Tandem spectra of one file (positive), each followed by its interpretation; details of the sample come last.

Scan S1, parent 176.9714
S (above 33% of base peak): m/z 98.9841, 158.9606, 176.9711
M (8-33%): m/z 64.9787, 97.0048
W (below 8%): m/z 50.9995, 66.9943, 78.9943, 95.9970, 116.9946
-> Tentatively Medronic acid, O=P(O)(O)CP(=O)(O)O (CH6O6P2, [M+H]+). tR 740 s.
Chance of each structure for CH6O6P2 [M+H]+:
- Medronic acid, O=P(O)(O)CP(=O)(O)O: 65%
- something else: 35%
Peak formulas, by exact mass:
- 97.0048 CH6O3P+ loss of HPO3
- 158.9606 CH5O5P2+ loss of H2O
- 176.9711 CH7O6P2+ precursor

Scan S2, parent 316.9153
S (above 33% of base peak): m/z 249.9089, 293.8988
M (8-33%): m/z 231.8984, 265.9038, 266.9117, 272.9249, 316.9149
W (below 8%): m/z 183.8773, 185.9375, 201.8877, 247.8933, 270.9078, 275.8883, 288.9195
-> Likely inorganic or metal-containing ion. tR 730 s.

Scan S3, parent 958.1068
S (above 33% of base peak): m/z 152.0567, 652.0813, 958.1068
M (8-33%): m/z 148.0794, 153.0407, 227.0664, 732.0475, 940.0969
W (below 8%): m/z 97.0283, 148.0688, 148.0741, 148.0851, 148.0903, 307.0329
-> C28H35N9O23P3+; most likely C28H35N9O23P3 as [M]+. No structure assigned. tR 739 s.
Peak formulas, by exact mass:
- 97.0283 C5H5O2+
- 152.0567 C5H6N5O+
- 153.0407 C5H5N4O2+
- 227.0664 C9H11N2O5+
- 940.0969 C28H33N9O22P3+ loss of H2O
- 958.1068 C28H35N9O23P3+ precursor

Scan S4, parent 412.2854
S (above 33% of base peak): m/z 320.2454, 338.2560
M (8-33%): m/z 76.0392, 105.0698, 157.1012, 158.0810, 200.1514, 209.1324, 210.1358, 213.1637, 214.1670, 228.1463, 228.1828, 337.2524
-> The ion is C26H38NO3+. This scan alone may not settle the call. Much of the strong signal is not assigned to this ion. tR 732 s.

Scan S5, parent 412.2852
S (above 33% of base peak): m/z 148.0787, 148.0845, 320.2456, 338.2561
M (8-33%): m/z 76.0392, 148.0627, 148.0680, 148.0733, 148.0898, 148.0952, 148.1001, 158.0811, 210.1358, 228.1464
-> The ion is C26H38NO3+. This scan alone may not settle the call. Much of the strong signal is not assigned to this ion. tR 740 s.

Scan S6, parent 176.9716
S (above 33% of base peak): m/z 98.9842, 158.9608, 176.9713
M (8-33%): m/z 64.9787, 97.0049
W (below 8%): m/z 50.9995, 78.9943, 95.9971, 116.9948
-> Tentatively Medronic acid, O=P(O)(O)CP(=O)(O)O (CH6O6P2, [M+H]+). Likely class: Organic phosphonic acids and derivatives. tR 731 s.
Chance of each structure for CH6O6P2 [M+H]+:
- Medronic acid, O=P(O)(O)CP(=O)(O)O: 65%
- something else: 35%
Peak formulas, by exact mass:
- 97.0049 CH6O3P+ loss of HPO3
- 158.9608 CH5O5P2+ loss of H2O
- 176.9713 CH7O6P2+ precursor

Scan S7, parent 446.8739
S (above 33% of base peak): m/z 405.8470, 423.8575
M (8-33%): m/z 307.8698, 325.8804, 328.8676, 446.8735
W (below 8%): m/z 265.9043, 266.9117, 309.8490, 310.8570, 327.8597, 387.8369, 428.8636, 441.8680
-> Likely inorganic or metal-containing ion. tR 738 s.

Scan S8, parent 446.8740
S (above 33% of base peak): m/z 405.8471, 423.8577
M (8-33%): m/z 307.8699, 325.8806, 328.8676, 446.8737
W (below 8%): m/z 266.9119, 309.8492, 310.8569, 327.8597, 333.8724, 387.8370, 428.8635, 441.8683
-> Likely inorganic or metal-containing ion. tR 741 s.

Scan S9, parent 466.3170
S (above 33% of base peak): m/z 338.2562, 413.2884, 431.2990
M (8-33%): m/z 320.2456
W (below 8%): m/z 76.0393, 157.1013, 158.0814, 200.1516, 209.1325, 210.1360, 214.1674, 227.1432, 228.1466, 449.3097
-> The ion is C26H44NO6+. tR 736 s.

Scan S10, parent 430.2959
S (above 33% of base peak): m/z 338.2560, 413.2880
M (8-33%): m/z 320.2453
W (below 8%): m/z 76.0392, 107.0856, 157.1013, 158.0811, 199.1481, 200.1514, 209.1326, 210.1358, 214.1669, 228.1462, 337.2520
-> Ion formula probably C26H40NO4+. Much of the strong signal is not assigned to this ion. tR 737 s.

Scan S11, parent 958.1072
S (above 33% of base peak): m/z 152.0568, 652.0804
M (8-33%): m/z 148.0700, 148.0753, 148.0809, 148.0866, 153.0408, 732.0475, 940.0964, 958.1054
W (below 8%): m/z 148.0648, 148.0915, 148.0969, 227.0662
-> C28H35N9O23P3+; most likely C28H35N9O23P3 as [M]+. No structure assigned. tR 731 s.
Peak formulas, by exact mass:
- 152.0568 C5H6N5O+
- 153.0408 C5H5N4O2+
- 227.0662 C9H11N2O5+
- 940.0964 C28H33N9O22P3+ loss of H2O
- 958.1054 C28H35N9O23P3+ precursor

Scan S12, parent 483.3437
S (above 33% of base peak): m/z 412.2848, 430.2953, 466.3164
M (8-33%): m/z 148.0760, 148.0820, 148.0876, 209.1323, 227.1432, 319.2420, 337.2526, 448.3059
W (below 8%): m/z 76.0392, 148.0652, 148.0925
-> Tentatively glycocholic acid, CC(CCC(=O)NCC(=O)O)C1CCC2C3C(O)CC4CC(O)CCC4(C)C3CC(O)C12C (C26H43NO6, [M+NH4]+). tR 737 s.
Chance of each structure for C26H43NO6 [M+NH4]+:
- glycocholic acid, CC(CCC(=O)NCC(=O)O)C1CCC2C3C(O)CC4CC(O)CCC4(C)C3CC(O)C12C: 68%
- glycohyocholic acid, CC(CCC(=O)NCC(=O)O)C1CCC2C3C(O)C(O)C4CC(O)CCC4(C)C3CCC12C: 6%
- CC(CCC(=O)NCC(=O)O)C1CCC2C3(O)CCC4CC(O)CCC4(C)C3CC(O)C12C: 3%
- something else: 23%
Peak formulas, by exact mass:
- 76.0392 C2H6NO2+
- 209.1323 C16H17+
- 227.1432 C16H19O+
- 319.2420 C24H31+
- 337.2526 C24H33O+
- 412.2848 C26H38NO3+ loss of H9NO3
- 430.2953 C26H40NO4+ loss of 2 H2O + NH3
- 448.3059 C26H42NO5+ loss of H2O + NH3
- 466.3164 C26H44NO6+ loss of NH3

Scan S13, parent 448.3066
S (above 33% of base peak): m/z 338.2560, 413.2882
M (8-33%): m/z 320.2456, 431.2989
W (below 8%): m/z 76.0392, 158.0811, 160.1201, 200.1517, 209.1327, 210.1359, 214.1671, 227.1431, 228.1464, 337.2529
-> Ion formula probably C26H42NO5+. Much of the strong signal is not assigned to this ion. tR 734 s.

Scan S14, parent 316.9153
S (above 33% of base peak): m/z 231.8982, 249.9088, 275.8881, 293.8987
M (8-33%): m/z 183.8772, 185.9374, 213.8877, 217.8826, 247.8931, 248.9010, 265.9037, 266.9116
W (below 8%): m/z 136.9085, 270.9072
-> Likely inorganic or metal-containing ion. tR 741 s.

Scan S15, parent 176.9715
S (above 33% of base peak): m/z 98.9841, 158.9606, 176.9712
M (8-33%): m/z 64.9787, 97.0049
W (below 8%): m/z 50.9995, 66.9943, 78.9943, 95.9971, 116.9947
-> Tentatively Medronic acid, O=P(O)(O)CP(=O)(O)O (CH6O6P2, [M+H]+). Likely class: Organic phosphonic acids and derivatives. tR 734 s.
Chance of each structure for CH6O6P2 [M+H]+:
- Medronic acid, O=P(O)(O)CP(=O)(O)O: 65%
- something else: 35%
Peak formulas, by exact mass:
- 97.0049 CH6O3P+ loss of HPO3
- 158.9606 CH5O5P2+ loss of H2O
- 176.9712 CH7O6P2+ precursor

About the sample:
Organism: Escherichia coli
Acquired on: Orbitrap Fusion Lumos
Preparation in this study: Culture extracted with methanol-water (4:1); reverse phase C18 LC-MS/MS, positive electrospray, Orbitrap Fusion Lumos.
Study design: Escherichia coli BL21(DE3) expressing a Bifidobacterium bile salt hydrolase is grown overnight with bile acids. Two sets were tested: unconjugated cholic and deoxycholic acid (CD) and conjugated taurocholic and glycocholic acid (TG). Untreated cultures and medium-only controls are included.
Sample: extract: methanol-water (4:1); material: bacterial culture; method: C18 reverse phase, positive ESI, Orbitrap Fusion Lumos; genotype: expressing Bifidobacterium bile salt hydrolase; strain: BL21(DE3); bile acid set: conjugated (TG); treatment: taurocholic acid and glycocholic acid
Dataset: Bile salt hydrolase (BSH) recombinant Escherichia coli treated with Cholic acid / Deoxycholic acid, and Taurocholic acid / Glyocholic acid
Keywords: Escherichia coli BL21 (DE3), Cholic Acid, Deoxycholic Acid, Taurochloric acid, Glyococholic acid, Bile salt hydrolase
